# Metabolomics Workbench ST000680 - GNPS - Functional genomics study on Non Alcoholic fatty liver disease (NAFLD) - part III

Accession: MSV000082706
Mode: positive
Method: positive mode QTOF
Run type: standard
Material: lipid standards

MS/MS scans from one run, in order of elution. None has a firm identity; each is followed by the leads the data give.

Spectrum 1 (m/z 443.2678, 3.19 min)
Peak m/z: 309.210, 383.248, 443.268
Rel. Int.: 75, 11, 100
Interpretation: Losses from the precursor: C2H4O2 to 383.248. Ranked ion formulas (unconfirmed): C21H39N4O4S+ (score 0.12, explains 94%).

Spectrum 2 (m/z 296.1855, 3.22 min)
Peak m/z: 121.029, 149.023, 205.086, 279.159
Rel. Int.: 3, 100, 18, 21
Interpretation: Likely Dibutyl phthalate, CCCCOC(=O)c1ccccc1C(=O)OCCCC or a close isomer (C16H22O4, [M+NH4]+). Likely class: Benzene and substituted derivatives.
Structure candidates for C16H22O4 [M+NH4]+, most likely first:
  Dibutyl phthalate, CCCCOC(=O)c1ccccc1C(=O)OCCCC (0.45)
  Diisobutyl phthalate, CC(C)COC(=O)c1ccccc1C(=O)OCC(C)C (0.03)
  none of these (0.52)
Assigned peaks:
  279.159 C16H23O4+ (loss of NH3)
  149.023 C8H5O3+

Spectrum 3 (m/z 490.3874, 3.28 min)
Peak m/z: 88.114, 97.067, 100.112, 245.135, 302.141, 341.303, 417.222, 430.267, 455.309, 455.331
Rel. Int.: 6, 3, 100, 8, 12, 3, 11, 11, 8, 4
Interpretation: Low-mass fragments fit 100.112 C6H14N+. Ranked ion formulas (unconfirmed): C30H52NO4+ (score 0.24, explains 36%).

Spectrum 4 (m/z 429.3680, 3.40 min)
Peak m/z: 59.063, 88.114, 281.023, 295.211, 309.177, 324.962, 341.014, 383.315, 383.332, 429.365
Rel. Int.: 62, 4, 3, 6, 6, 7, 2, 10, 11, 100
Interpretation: Ion formula C24H49N2O4+; adduct and structure open. Another ion of the same compound would help confirm this.

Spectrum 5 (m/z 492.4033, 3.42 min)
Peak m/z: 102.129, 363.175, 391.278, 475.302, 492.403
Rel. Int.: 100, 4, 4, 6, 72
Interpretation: Best ion formula, uncertain: C30H54NO4+. This scan alone may not settle the call.

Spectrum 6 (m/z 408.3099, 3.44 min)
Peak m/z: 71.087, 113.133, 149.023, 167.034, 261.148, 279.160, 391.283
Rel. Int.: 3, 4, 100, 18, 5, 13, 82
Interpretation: Ion C24H42NO4+, likely [M+NH4]+ of C24H38O4; structure open. Likely class: Benzene and substituted derivatives.
Structure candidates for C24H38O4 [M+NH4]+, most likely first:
  Bis(2-ethylhexyl) terephthalate, CCCCC(CC)COC(=O)c1ccc(C(=O)OCC(CC)CCCC)cc1 (0.30)
  bis(2-ethylhexyl) benzene-1,3-dicarboxylate, CCCCC(CC)COC(=O)c1cccc(C(=O)OCC(CC)CCCC)c1 (0.09)
  dioctyl benzene-1,4-dicarboxylate, CCCCCCCCOC(=O)c1ccc(C(=O)OCCCCCCCC)cc1 (0.06)
  bis(6-methylheptyl) benzene-1,3-dicarboxylate, CC(C)CCCCCOC(=O)c1cccc(C(=O)OCCCCCC(C)C)c1 (0.04)
  dioctyl benzene-1,3-dicarboxylate, CCCCCCCCOC(=O)c1cccc(C(=O)OCCCCCCCC)c1 (0.04)
  none of these (0.47)
Assigned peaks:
  391.283 C24H39O4+ (loss of NH3)
  279.160 C16H23O4+
  167.034 C8H7O4+
  149.023 C8H5O3+

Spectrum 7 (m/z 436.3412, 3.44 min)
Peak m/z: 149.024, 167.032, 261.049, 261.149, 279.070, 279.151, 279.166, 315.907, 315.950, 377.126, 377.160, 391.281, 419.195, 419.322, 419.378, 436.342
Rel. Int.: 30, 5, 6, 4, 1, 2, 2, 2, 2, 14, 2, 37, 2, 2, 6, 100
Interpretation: Ion formula C26H46NO4+; adduct and structure open. This scan alone may not settle the call.

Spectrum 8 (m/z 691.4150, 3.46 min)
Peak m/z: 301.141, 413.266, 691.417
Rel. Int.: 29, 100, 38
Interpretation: Best ion formula, uncertain: C40H60NaO8+. This scan alone may not settle the call.
Assigned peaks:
  691.417 C40H60NaO8+ (precursor)
  301.141 C16H22NaO4+

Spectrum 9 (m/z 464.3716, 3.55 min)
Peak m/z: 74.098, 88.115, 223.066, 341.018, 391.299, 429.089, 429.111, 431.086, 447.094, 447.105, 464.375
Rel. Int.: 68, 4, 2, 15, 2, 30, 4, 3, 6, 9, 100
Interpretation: Best ion formula, uncertain: C28H50NO4+. This scan alone may not settle the call.

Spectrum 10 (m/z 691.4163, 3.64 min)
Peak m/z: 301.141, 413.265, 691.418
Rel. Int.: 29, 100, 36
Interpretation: Ion formula C40H60NaO8+; adduct and structure open. This scan alone may not settle the call.
Assigned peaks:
  691.418 C40H60NaO8+ (precursor)
  413.265 C24H38NaO4+

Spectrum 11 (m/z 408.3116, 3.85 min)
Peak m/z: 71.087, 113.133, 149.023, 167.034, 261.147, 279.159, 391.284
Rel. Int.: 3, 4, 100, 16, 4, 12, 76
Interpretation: Ion C24H42NO4+, likely [M+NH4]+ of C24H38O4; structure open. Likely class: Benzene and substituted derivatives.
Structure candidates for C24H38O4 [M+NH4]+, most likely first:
  Bis(2-ethylhexyl) terephthalate, CCCCC(CC)COC(=O)c1ccc(C(=O)OCC(CC)CCCC)cc1 (0.30)
  bis(2-ethylhexyl) benzene-1,3-dicarboxylate, CCCCC(CC)COC(=O)c1cccc(C(=O)OCC(CC)CCCC)c1 (0.09)
  dioctyl benzene-1,4-dicarboxylate, CCCCCCCCOC(=O)c1ccc(C(=O)OCCCCCCCC)cc1 (0.06)
  bis(6-methylheptyl) benzene-1,3-dicarboxylate, CC(C)CCCCCOC(=O)c1cccc(C(=O)OCCCCCC(C)C)c1 (0.04)
  dioctyl benzene-1,3-dicarboxylate, CCCCCCCCOC(=O)c1cccc(C(=O)OCCCCCCCC)c1 (0.04)
  none of these (0.47)
Assigned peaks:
  391.284 C24H39O4+ (loss of NH3)
  279.159 C16H23O4+
  167.034 C8H7O4+
  149.023 C8H5O3+

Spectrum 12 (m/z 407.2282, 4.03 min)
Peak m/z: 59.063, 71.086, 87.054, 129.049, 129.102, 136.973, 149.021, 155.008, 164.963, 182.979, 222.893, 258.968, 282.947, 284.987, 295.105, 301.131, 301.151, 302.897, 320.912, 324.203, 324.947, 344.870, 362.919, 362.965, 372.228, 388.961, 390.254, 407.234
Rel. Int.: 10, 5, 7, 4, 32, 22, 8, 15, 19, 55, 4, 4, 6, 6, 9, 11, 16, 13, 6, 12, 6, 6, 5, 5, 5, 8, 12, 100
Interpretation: Low-mass fragments fit 87.054 C3H7N2O+, 71.086 C5H11+.

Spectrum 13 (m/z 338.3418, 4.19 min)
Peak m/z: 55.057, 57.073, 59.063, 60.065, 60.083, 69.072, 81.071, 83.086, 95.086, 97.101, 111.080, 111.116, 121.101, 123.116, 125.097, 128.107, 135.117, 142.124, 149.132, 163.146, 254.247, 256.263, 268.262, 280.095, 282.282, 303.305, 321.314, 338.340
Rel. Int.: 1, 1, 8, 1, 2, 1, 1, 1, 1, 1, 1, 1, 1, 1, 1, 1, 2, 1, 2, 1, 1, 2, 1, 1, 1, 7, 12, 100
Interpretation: A weak lead: FA 22:1 amide, C22H43NO, [M+H]+.
Assigned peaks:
  338.340 C22H44NO+ (precursor)
  321.314 C22H41O+ (loss of NH3)
  303.305 C22H39+ (loss of H2O + NH3)
  268.262 C17H34NO+ (loss of C5H10)
  256.263 C16H34NO+ (loss of C6H10)
  254.247 C16H32NO+ (loss of C6H12)
  149.132 C11H17+
  135.117 C10H15+
  128.107 C7H14NO+
  125.097 C8H13O+
  123.116 C9H15+
  121.101 C9H13+
  111.116 C8H15+
  111.080 C7H11O+
  97.101 C7H13+
  95.086 C7H11+
  83.086 C6H11+

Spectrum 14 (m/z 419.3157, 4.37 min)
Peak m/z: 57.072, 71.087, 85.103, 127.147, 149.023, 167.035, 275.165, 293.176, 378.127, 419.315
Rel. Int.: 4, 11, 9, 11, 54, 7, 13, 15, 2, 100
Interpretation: Ion C26H43O4+, likely [M+H]+ of C26H42O4; structure open. Likely class: Benzene and substituted derivatives. This scan alone may not settle the call.
Structure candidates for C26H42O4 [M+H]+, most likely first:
  Diisononyl phthalate, CC(C)CCCCCCOC(=O)c1ccccc1C(=O)OCCCCCCC(C)C (0.30)
  Bis(3,5,5-trimethylhexyl) phthalate, CC(CCOC(=O)c1ccccc1C(=O)OCCC(C)CC(C)(C)C)CC(C)(C)C (0.09)
  none of these (0.61)
Assigned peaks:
  419.315 C26H43O4+ (precursor)
  293.176 C17H25O4+
  275.165 C17H23O3+
  149.023 C8H5O3+
  127.147 C9H19+

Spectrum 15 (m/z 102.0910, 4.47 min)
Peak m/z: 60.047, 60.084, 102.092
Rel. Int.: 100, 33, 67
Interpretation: Best ion formula, uncertain: C5H12NO+.
